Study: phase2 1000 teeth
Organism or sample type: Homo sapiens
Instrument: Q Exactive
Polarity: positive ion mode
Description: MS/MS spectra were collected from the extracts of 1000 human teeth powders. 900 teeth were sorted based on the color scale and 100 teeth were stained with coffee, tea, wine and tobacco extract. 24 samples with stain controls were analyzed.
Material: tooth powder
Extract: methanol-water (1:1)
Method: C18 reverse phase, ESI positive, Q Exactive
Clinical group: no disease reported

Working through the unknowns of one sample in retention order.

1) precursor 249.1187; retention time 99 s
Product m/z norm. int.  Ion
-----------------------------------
249.119     100         C11H18N2NaO3+ (precursor)
120.080     12          C8H10N+ (C3H8NNaO3 lost)
203.080     12
193.120     5
84.080      4           C5H10N+ (C6H8NNaO3 lost)
231.110     3
203.116     2
91.053      2           C7H7+ (C4H11N2NaO3 lost)
175.085     2           C10H11N2O+ (CH7NaO2 lost)
136.074     2           C8H10NO+ (C3H8NNaO2 lost)
86.096      2           C5H12N+ (C6H6NNaO3 lost)
146.058     1           C9H8NO+ (C2H10NNaO2 lost)
110.071     1
247.101     1
-> Likely formula C11H18N2O3 ([M+Na]+, ion C11H18N2NaO3+). Another ion of the same compound would help confirm this.

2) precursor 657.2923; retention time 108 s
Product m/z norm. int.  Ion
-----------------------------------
657.290     100         C30H41N8O9+ (precursor)
197.102     43          C8H13N4O2+
136.075     39          C8H10NO+
115.086     18          C5H11N2O+
112.086     16          C5H10N3+
313.159     15
494.231     12          C21H32N7O7+ (C9H9NO2 lost)
140.080     11          C6H10N3O+
100.038     11          C4H6NO2+
331.169     10
157.060     9           C6H9N2O3+
172.106     9           C7H14N3O2+
296.133     7           C12H18N5O4+
345.142     6
-> Likely formula C30H40N8O9 ([M+H]+, ion C30H41N8O9+).
Structure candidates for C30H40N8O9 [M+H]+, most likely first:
- 0.10 CC(=O)NCC(=O)NCC(=O)NC(CCCNC(=N)N)C(=O)NC(Cc1ccc(O)cc1)C(=O)NC(Cc1ccc(O)cc1)C(=O)O (in silico)
- 0.90 not listed

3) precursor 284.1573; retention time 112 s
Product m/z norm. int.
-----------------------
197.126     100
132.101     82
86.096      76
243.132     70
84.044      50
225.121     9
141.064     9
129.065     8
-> Formula candidates: C13H22N3O4+ (100% of fragment height). If right, neutral C13H21N3O4, [M+H]+. If C13H22N3O4+: peaks explained: 243.132 C11H19N2O4+, 225.121 C11H17N2O3+, 197.126 C10H17N2O2+, 141.064 C6H9N2O2+, 132.101 C6H14NO2+, 129.065 C5H9N2O2+, 86.096 C5H12N+, 84.044 C4H6NO+. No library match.

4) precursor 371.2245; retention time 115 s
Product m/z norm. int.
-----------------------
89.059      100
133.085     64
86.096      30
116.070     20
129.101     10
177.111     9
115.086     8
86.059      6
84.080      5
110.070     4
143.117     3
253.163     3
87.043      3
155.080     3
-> Low-mass fragments fit 133.085 C6H13O3+, 129.101 C6H13N2O+, 116.070 C5H10NO2+, 115.086 C5H11N2O+, 89.059 C4H9O2+, 86.096 C5H12N+, 86.059 C4H8NO+. Possible markers: 133.085 (polyethylene glycol unit), 89.059 (polyethylene glycol unit), 86.096 (leucine or isoleucine immonium). Formula: undetermined. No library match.

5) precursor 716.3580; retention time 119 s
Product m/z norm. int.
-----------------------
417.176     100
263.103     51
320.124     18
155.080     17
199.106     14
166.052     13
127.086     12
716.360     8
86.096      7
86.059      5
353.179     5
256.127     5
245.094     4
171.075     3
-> Low-mass fragments fit 155.080 C7H11N2O2+, 127.086 C6H11N2O+, 86.096 C5H12N+, 86.059 C4H8NO+. Formula: undetermined. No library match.

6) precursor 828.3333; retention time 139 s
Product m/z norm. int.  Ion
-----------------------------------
136.074     100         C8H10NO+
193.096     19          C10H13N2O2+
532.236     14
223.106     11          C11H15N2O3+
221.090     9           C11H13N2O3+
429.210     8
86.096      7           C5H12N+
297.105     6           C13H17N2O6+
475.214     6
447.219     6
205.095     4           C11H13N2O2+
171.075     4           C7H11N2O3+
312.151     4
86.059      4           C4H8NO+
-> Likely formula C38H49N7O14 ([M+H]+, ion C38H50N7O14+). Class: Polypeptides.

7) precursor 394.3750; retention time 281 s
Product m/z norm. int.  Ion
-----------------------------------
394.376     100         C24H48N3O+ (precursor)
182.189     13          C12H24N+
352.365     11          C22H46N3+ (C2H2O lost)
84.080      3           C5H10N+
223.215     2           C14H27N2+ (C10H21NO lost)
82.064      1           C5H8N+
142.158     1           C9H20N+
111.091     1           C6H11N2+
224.199     1           C14H26NO+ (C10H22N2 lost)
-> Best ion formula, uncertain: C24H48N3O+.

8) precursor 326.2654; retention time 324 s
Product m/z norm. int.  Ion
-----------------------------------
277.213     100         C18H29O2+ (CH7NO lost)
151.111     13          C10H15O+ (C9H21NO2 lost)
107.084     11          C8H11+
161.130     11          C12H17+ (C7H19NO3 lost)
93.069      10          C7H9+
147.115     8           C11H15+ (C8H21NO3 lost)
121.100     7           C9H13+
295.224     7           C18H31O3+ (CH5N lost)
149.131     7           C11H17+ (C8H19NO3 lost)
81.069      7           C6H9+
95.085      7           C7H11+
308.172     7
133.100     7           C10H13+ (C9H23NO3 lost)
241.193     6           C18H25+ (CH11NO3 lost)
-> Tentatively the lipid FA 18:3;O methyl ester (C19H32O3, [M+NH4]+).
